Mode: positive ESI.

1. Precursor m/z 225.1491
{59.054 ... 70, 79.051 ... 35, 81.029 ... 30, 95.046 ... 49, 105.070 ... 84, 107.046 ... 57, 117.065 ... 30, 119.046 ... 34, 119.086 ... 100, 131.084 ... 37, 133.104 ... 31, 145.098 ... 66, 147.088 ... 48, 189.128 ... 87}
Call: C13H21O3+; most likely C13H20O3 as [M+H]+. No structure assigned. Some main peaks are unassigned, so the spectrum may be mixed. tR 18.9 min.

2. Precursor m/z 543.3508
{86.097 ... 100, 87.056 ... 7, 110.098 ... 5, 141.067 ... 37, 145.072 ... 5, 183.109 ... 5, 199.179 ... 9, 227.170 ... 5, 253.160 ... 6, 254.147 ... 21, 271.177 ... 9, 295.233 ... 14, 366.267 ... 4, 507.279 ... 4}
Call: Fragments with one fitting formula: 87.056 C3H7N2O+, 86.097 C5H12N+. tR 19.0 min.

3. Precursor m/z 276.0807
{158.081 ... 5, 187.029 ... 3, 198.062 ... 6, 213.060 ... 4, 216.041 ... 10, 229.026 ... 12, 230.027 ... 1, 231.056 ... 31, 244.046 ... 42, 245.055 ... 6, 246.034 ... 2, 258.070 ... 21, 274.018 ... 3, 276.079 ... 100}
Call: Ion formula probably C13H14N3O2S+. A better scan would help confirm this. tR 19.0 min.

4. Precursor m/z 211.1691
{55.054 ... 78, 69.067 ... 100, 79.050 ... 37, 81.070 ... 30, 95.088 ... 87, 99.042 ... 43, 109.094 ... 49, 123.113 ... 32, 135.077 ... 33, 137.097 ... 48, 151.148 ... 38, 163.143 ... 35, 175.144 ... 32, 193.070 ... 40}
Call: Ion formula probably C13H23O2+. Some main peaks are unassigned, so the spectrum may be mixed. tR 19.0 min.

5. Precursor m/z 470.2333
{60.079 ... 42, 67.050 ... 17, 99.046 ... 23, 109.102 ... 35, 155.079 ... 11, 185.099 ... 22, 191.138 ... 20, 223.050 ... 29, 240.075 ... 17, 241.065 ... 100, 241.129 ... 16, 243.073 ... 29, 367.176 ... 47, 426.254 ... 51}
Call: Fragments with one fitting formula: 109.102 C8H13+, 60.079 C3H10N+. tR 19.1 min.

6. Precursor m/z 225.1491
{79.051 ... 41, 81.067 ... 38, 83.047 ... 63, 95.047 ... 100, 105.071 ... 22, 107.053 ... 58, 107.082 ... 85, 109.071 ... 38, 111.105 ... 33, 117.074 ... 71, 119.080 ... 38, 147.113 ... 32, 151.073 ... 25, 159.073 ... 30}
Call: Composition C13H21O3+; not identified further. Some main peaks are unassigned, so the spectrum may be mixed. tR 19.1 min.

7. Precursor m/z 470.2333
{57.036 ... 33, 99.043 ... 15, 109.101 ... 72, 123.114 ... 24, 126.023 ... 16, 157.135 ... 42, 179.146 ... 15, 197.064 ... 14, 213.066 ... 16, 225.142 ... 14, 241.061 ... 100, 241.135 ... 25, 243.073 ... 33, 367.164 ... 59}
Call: Fragments with one fitting formula: 157.135 C8H17N2O+. tR 19.2 min.

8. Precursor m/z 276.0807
{97.099 ... 11, 130.031 ... 17 (C5H8NOS+), 161.094 ... 8, 181.067 ... 7 (C10H13OS+), 200.027 ... 3, 201.035 ... 9 (C12H9OS+), 217.028 ... 9, 229.032 ... 7, 231.059 ... 8 (C12H11N2OS+), 242.036 ... 12 (C12H8N3OS+), 243.052 ... 15, 244.056 ... 100 (C12H10N3OS+), 258.062 ... 5, 276.080 ... 64 (precursor)}
Call: [M+H]+ of C13H13N3O2S; best candidate, uncertain: Collismycin A, COc1cc(-c2ccccn2)nc(C=NO)c1SC. Likely class: Pyridines and derivatives. A better scan would help confirm this. tR 19.2 min.
Candidates for C13H13N3O2S [M+H]+, with the chance of each: 0.65 Collismycin A, COc1cc(-c2ccccn2)nc(C=NO)c1SC; 0.35 none of these

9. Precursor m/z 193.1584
{69.070 ... 100 (C5H9+), 91.059 ... 26, 93.069 ... 18 (C7H9+), 95.084 ... 65 (C7H11+), 107.089 ... 22, 123.084 ... 8, 133.099 ... 81, 135.120 ... 14, 135.966 ... 10, 149.135 ... 30, 175.107 ... 35, 175.149 ... 60 (C13H19+)}
Call: C13H21O+; most likely C13H20O as [M+H]+. No structure assigned. tR 19.3 min.
Candidates for C13H20O [M+H]+, with the chance of each: 0.38 CC(=O)CCC1=C(C)C=CCC1(C)C; 0.10 Edulan II, CC1CC=C2C(C)(C)CC=CC2(C)O1; 0.08 CC=CC=C1C2(C)CCC(O2)C1(C)C; 0.44 none of these

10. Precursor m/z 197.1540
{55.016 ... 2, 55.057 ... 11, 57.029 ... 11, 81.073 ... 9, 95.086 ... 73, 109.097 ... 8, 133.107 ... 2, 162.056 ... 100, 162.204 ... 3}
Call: C12H21O2+; most likely C12H20O2 as [M+H]+. No structure assigned. Some main peaks are unassigned, so the spectrum may be mixed. tR 19.3 min.

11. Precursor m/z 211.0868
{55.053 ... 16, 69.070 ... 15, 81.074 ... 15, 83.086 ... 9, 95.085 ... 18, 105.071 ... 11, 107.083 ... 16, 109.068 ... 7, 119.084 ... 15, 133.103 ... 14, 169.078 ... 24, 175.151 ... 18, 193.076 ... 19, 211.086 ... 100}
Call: Composition C13H11N2O+; not identified further. A better scan would help confirm this. tR 19.3 min.

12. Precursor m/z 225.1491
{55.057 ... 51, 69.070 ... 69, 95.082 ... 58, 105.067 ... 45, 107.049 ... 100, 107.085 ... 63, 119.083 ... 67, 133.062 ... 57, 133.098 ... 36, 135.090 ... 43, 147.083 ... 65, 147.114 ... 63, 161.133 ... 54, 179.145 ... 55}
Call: C13H21O3+; most likely C13H20O3 as [M+H]+. No structure assigned. Some main peaks are unassigned, so the spectrum may be mixed. tR 19.3 min.

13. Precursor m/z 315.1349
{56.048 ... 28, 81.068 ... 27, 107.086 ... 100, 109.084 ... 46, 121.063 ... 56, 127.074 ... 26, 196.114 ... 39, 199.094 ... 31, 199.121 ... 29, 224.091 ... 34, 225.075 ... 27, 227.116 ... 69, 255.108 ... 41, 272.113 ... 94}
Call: Fragments with one fitting formula: 56.048 C3H6N+. tR 19.4 min.

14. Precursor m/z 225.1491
{59.049 ... 14 (C3H7O+), 69.070 ... 43 (C5H9+), 71.050 ... 21 (C4H7O+), 79.057 ... 22, 95.049 ... 18 (C6H7O+), 105.070 ... 40 (C8H9+), 107.086 ... 45 (C8H11+), 125.097 ... 24 (C8H13O+), 133.064 ... 100, 135.079 ... 37 (C9H11O+), 147.119 ... 17, 161.133 ... 86 (C12H17+), 165.123 ... 14, 189.129 ... 18 (C13H17O+)}
Call: C13H21O3+; most likely C13H20O3 as [M+H]+. No structure assigned. tR 19.4 min.
Candidates for C13H20O3 [M+H]+, with the chance of each: 0.30 febuprol, CCCCOCC(O)COc1ccccc1; 0.07 3-butyl-8-hydroxy-3,4,4a,5,6,7-hexahydroisochromen-1-one, CCCCC1CC2CCCC(O)=C2C(=O)O1; 0.63 none of these

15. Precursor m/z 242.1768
{81.069 ... 46 (C6H9+), 105.072 ... 31, 107.051 ... 61, 107.084 ... 51 (C8H11+), 119.048 ... 76 (C8H7O+), 123.113 ... 46, 133.060 ... 95, 135.113 ... 46, 150.138 ... 42, 161.131 ... 100 (C12H17+), 165.127 ... 86 (C11H17O+), 189.125 ... 44 (C13H17O+), 224.073 ... 43, 225.143 ... 38}
Call: Ion formula probably C13H24NO3+. tR 19.4 min.

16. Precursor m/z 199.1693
{57.068 ... 21 (C4H9+), 67.056 ... 76, 69.067 ... 8, 81.070 ... 4 (C6H9+), 83.049 ... 2, 96.086 ... 6, 97.060 ... 6, 107.085 ... 36 (C8H11+), 109.102 ... 100 (C8H13+), 121.098 ... 6, 145.061 ... 12, 184.089 ... 13, 199.168 ... 4 (precursor)}
Call: Composition C12H23O2+; not identified further. A better scan would help confirm this. tR 19.4 min.

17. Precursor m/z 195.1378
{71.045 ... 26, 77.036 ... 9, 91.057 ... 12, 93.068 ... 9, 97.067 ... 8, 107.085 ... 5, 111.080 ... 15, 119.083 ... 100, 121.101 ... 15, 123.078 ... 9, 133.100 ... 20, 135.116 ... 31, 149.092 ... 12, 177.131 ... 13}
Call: C12H19O2+; most likely C12H18O2 as [M+H]+. No structure assigned. Some main peaks are unassigned, so the spectrum may be mixed. tR 19.5 min.

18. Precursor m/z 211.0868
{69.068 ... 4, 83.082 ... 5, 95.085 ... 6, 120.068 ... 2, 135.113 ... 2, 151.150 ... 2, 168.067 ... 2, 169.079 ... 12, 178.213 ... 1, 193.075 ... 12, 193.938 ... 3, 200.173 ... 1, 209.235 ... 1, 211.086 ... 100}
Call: C13H11N2O+; most likely C13H10N2O as [M+H]+. No structure assigned. tR 19.5 min.

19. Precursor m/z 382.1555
{69.070 ... 22 (C5H9+ from *CC=C(C)C), 85.027 ... 3, 107.038 ... 12, 122.987 ... 15, 182.049 ... 100, 182.153 ... 2, 194.053 ... 32, 217.055 ... 3, 223.157 ... 13, 248.969 ... 5, 249.727 ... 10, 250.114 ... 63 (C11H16N5S+ from *n1cnc2c(NCC=C(C)C)nc(SC)nc21), 304.965 ... 2, 336.748 ... 2}
Call: Likely CSc1nc(NCC=C(C)C)c2ncn(C3OC(CO)C(O)C3O)c2n1 (C16H23N5O4S, [M+H]+). Likely class: Purine nucleosides. tR 19.5 min.
Candidates for C16H23N5O4S [M+H]+, with the chance of each: 0.76 CSc1nc(NCC=C(C)C)c2ncn(C3OC(CO)C(O)C3O)c2n1; 0.24 none of these

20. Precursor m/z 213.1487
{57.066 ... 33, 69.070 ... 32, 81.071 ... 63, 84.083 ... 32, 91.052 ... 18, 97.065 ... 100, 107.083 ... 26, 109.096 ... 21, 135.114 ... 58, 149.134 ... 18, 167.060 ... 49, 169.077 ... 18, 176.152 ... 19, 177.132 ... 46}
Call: Fragments with one fitting formula: 81.071 C6H9+, 69.070 C5H9+. tR 19.5 min.

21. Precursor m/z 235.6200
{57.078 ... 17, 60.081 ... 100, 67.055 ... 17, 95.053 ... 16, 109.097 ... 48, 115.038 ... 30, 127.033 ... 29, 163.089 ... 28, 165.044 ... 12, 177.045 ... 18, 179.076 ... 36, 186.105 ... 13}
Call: No annotation. tR 19.5 min.

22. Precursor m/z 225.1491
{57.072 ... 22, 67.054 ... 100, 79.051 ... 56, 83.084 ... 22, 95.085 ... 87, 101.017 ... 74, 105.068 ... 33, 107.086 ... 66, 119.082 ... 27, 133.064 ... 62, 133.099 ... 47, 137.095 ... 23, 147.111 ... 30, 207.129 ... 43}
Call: C13H21O3+; most likely C13H20O3 as [M+H]+. No structure assigned. Some main peaks are unassigned, so the spectrum may be mixed. tR 19.6 min.

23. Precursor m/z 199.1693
{55.053 ... 13 (C4H7+), 57.073 ... 16, 67.054 ... 41 (C5H7+), 71.046 ... 8, 79.051 ... 9, 101.061 ... 50 (C5H9O2+), 107.082 ... 15, 109.100 ... 100 (C8H13+), 123.116 ... 6 (C9H15+), 148.130 ... 14, 181.152 ... 2, 199.167 ... 8 (precursor)}
Call: Composition C12H23O2+; not identified further. A better scan would help confirm this. tR 19.6 min.

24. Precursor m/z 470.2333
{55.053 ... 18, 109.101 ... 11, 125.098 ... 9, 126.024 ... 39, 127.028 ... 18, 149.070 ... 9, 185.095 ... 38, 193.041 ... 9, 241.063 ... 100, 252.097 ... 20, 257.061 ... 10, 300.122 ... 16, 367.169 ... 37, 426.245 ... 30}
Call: Precursor loses CO2 to 426.245. Fragments with one fitting formula: 125.098 C8H13O+, 55.053 C4H7+. tR 19.6 min.

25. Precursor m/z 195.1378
{69.068 ... 6 (C5H9+), 83.091 ... 44, 97.064 ... 79 (C6H9O+), 97.099 ... 34, 107.079 ... 20, 111.081 ... 50 (C7H11O+), 117.066 ... 33, 119.086 ... 100 (C9H11+), 125.086 ... 30, 135.112 ... 17, 137.094 ... 34 (C9H13O+), 149.095 ... 30 (C10H13O+), 166.822 ... 7, 167.059 ... 11}
Call: Ion formula probably C12H19O2+. tR 19.6 min.
Candidates for C12H18O2 [M+H]+, with the chance of each: 0.18 Teuhetenone A, CC1(O)CCCC2(C)CCC(=O)C=C12; 0.05 CC1CCC(O)C2=CC(=O)CCC21C; 0.04 CC1CCC(O)C2(C)CCC(=O)C=C12; 0.73 none of these

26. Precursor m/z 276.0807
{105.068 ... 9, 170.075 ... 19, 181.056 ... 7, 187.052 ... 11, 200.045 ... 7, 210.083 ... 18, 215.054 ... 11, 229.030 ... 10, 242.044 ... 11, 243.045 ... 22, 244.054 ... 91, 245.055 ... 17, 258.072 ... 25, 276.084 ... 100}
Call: Precursor loses H2O to 258.072, CH4O to 244.054. Candidate ion formulas, none certain: C13H14N3O2S+ (71% of fragment height); C12H19ClNO2S+ (75% of fragment height). Top candidate: [M+H]+ of C13H13N3O2S. If C13H14N3O2S+: fragment formulas: 258.072 C13H12N3OS+, 244.054 C12H10N3OS+, 200.045 C10H6N3O2+, 105.068 C8H9+. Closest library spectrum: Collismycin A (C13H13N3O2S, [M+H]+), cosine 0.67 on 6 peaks; too weak to name it. tR 19.7 min.

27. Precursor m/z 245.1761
{55.055 ... 58 (C4H7+), 57.071 ... 36 (C4H9+), 67.054 ... 21 (C5H7+), 73.067 ... 27, 81.068 ... 22, 83.046 ... 19, 83.082 ... 20, 95.084 ... 100 (C7H11+), 97.069 ... 20, 97.096 ... 21, 107.082 ... 28, 163.146 ... 19 (C12H19+), 171.101 ... 21 (C9H15O3+), 209.155 ... 27 (C13H21O2+)}
Call: C13H25O4+; most likely C13H24O4 as [M+H]+. No structure assigned. Likely class: Fatty Acyls. tR 19.7 min.
Candidates for C13H24O4 [M+H]+, with the chance of each: 0.07 Brassylic acid, O=C(O)CCCCCCCCCCCC(=O)O; 0.93 none of these

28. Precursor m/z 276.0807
{132.047 ... 5 (C5H10NOS+), 198.070 ... 8, 214.035 ... 6, 215.037 ... 11, 216.040 ... 6, 229.027 ... 23, 230.913 ... 4, 231.052 ... 16, 242.024 ... 11, 243.048 ... 20, 244.052 ... 83 (C12H10N3OS+), 244.986 ... 6, 258.071 ... 28 (C13H12N3OS+), 276.080 ... 100 (precursor)}
Call: Likely Collismycin A, COc1cc(-c2ccccn2)nc(C=NO)c1SC (C13H13N3O2S, [M+H]+). tR 19.7 min.
Candidates for C13H13N3O2S [M+H]+, with the chance of each: 0.83 Collismycin A, COc1cc(-c2ccccn2)nc(C=NO)c1SC; 0.17 none of these

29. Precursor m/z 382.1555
{69.065 ... 4, 133.099 ... 5 (C10H13+), 140.029 ... 26 (C5H6N3S+), 147.073 ... 2, 152.110 ... 16, 182.048 ... 100, 194.056 ... 4, 247.945 ... 2, 250.110 ... 80, 250.262 ... 3, 335.984 ... 11}
Call: Likely CSc1nc(NCC=C(C)C)c2ncn(C3OC(CO)C(O)C3O)c2n1 (C16H23N5O4S, [M+H]+). tR 19.7 min.
Candidates for C16H23N5O4S [M+H]+, with the chance of each: 0.72 CSc1nc(NCC=C(C)C)c2ncn(C3OC(CO)C(O)C3O)c2n1; 0.28 none of these

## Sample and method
Sample origin: Nocardia sp.
Acquired on: 6530A Q-TOF LC/MS
Study design: Extracts of environmental Streptomyces and Nocardia actinobacterial isolates from Mexico were profiled by LC-MS/MS for natural products discovery. The design is a survey of isolates without treatment groups.
Sample metadata: strain: CC227C; latitude and longitude as deposited: 26.59 N, 102.03 W
Data set: Mexican Actinobacterial Isolates
